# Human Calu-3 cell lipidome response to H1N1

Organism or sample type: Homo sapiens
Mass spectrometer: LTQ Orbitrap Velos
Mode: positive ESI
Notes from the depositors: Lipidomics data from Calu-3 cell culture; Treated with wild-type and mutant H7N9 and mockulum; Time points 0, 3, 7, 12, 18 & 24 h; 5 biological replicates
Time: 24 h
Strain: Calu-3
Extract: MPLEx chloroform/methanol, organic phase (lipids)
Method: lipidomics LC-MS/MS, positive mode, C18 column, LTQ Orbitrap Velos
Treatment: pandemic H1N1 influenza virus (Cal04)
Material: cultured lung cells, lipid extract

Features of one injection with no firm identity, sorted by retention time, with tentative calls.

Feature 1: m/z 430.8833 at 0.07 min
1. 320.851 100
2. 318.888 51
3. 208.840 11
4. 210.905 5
Reads as inorganic or metal-containing ion.

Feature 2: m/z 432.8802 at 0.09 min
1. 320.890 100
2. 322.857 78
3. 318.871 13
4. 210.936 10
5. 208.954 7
Reads as inorganic or metal-containing ion. A better scan would help confirm this.

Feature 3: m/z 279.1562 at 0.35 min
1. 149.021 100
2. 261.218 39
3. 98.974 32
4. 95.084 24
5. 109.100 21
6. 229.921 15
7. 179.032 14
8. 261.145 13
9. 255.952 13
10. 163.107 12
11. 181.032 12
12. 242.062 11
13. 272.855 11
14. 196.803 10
Precursor loses H2O to 261.145. Small ions: 163.107 C6H15N2O3+. No formula scored well. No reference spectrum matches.

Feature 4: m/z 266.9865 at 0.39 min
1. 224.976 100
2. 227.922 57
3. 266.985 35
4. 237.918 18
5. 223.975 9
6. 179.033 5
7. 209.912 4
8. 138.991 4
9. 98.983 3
Reads as inorganic or metal-containing ion.

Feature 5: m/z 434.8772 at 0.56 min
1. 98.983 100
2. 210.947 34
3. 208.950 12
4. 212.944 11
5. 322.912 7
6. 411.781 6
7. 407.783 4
Reads as inorganic or metal-containing ion.

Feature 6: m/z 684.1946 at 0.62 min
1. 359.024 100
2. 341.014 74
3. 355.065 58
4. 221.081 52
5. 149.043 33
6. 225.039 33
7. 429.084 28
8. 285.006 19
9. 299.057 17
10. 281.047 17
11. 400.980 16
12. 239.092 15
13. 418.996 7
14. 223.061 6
Reads as siloxane background ion.

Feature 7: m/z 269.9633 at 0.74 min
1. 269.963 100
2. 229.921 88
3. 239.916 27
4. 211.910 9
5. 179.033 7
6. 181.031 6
Reads as inorganic or metal-containing ion.

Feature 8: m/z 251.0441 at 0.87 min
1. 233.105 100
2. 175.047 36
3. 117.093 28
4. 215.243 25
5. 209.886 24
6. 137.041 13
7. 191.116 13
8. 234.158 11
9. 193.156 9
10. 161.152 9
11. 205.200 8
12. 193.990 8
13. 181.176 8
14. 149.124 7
Reads as inorganic or metal-containing ion. A better scan would help confirm this.

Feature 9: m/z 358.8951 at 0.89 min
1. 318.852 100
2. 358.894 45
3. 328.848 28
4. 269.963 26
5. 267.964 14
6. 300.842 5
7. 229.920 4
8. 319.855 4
Reads as inorganic or metal-containing ion.

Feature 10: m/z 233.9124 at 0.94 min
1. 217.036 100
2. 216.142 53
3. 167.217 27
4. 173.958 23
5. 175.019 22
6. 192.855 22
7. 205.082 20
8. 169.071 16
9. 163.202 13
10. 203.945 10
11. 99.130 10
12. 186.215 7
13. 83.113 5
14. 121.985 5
Reads as inorganic or metal-containing ion. A better scan would help confirm this.

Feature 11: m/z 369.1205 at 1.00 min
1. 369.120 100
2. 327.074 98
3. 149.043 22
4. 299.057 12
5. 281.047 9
Precursor loses C3H6 to 327.074. Formula candidates: C14H25O9S+ (69% of fragment height). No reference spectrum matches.

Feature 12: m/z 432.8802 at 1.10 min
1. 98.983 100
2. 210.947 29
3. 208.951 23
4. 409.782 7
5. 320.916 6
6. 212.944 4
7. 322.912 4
Reads as inorganic or metal-containing ion.

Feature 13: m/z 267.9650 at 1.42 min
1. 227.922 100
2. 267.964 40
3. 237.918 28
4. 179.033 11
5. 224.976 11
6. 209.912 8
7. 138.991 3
Reads as inorganic or metal-containing ion.

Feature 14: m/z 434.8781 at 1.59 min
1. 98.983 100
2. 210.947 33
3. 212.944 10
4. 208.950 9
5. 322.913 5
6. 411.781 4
Reads as inorganic or metal-containing ion.

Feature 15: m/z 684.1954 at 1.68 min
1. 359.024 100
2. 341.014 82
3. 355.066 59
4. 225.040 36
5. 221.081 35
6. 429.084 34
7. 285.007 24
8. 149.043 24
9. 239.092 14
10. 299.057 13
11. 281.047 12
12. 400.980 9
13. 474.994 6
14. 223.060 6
Reads as siloxane background ion.

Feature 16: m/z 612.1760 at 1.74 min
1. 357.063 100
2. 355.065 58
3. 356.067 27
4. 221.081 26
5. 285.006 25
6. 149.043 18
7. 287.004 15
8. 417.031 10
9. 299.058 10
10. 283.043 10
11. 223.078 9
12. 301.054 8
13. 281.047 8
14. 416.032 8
Reads as siloxane background ion. A better scan would help confirm this.

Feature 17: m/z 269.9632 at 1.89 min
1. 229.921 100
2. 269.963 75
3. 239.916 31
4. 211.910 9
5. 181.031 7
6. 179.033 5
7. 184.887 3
Reads as inorganic or metal-containing ion.

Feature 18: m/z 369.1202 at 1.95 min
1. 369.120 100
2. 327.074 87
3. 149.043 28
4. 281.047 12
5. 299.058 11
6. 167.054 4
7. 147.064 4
Precursor loses C3H6 to 327.074. Formula candidates: C18H17N4O5+ (66% of fragment height). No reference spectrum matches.

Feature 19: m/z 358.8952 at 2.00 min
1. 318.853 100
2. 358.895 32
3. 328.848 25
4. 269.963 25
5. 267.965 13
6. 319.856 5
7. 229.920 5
Reads as inorganic or metal-containing ion.

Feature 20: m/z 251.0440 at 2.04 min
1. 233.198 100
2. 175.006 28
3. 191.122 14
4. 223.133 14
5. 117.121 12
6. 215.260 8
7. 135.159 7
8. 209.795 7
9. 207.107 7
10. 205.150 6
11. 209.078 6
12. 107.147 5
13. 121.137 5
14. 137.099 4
Reads as inorganic or metal-containing ion. A better scan would help confirm this.

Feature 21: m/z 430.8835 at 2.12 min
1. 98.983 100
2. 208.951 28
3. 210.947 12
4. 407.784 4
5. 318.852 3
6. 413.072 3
Reads as inorganic or metal-containing ion.

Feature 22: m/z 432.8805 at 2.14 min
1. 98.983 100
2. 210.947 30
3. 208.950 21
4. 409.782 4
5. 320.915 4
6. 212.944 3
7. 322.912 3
Reads as inorganic or metal-containing ion.

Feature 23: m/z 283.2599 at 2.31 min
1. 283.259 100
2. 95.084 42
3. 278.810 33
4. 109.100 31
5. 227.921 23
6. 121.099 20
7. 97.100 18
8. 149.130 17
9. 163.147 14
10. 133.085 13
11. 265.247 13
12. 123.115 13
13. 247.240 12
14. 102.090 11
Precursor loses 2 H2O to 247.240. No formula scored well. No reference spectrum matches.

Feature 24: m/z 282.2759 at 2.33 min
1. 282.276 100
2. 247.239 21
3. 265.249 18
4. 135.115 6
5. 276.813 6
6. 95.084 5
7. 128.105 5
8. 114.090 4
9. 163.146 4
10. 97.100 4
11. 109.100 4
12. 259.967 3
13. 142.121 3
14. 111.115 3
Precursor loses NH3 to 265.249, H2O + NH3 to 247.239. No formula scored well. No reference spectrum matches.

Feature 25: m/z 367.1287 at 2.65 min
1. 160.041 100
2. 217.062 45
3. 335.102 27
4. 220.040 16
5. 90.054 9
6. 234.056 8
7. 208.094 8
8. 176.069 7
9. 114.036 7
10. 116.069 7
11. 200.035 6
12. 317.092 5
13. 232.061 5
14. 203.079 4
Precursor loses CH4O to 335.102. Small ions: 90.054 C3H8NO2+. Formula candidates: C12H23N4O7S+ (94% of fragment height). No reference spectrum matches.

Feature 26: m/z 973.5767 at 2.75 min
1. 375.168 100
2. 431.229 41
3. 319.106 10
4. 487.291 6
Tentative composition C54H82N2NaO12+. A better scan would help confirm this.
Assigned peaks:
- 319.106 = C17H16N2NaO3+
- 375.168 = C21H24N2NaO3+

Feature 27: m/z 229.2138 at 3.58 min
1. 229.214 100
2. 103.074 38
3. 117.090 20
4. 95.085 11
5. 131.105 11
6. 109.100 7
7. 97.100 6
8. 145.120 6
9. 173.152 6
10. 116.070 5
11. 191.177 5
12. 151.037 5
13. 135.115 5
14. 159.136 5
Precursor loses C4H8 to 173.152. Small ions: 97.100 C7H13+. No formula scored well. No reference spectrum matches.

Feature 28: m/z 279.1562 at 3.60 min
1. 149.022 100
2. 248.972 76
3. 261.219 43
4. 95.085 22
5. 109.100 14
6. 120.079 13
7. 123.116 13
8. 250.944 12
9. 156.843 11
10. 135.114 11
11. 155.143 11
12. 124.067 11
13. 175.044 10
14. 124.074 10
Small ions: 109.100 C8H13+, 95.085 C7H11+. No formula scored well. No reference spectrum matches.

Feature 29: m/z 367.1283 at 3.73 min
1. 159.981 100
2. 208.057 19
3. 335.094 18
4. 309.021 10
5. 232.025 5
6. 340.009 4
Formula candidates: C12H23N4O7S+ (55% of fragment height). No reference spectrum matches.
